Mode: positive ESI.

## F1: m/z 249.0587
68.998:16 87.007:15[C3H3O3+] 103.038:7[C4H7O3+] 111.006:88[C5H3O3+] 129.016:63[C5H5O4+] 139.001:100 143.030:16 157.011:11[C6H5O5+ (loss of C3H8O3)] 194.079:9 231.046:8
Call: C9H13O8+; most likely C9H12O8 as [M+H]+. No structure assigned. Estimated probability 0.76. Retention time: 19 s.

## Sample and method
Source given for the study: food metagenome
Instrument: maXis
Study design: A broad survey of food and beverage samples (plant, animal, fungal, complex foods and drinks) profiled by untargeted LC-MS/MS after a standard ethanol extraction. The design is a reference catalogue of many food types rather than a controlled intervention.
Food category: food_source_complex
Method: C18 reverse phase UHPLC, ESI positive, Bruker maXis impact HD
Extract: ethanol-water (19:1)
Setting: solid material, frozen
Material: Nutrition_bar_or_meal_replacement_bar_NFS
Study: GFOP - Food - Beverage - Data set 1
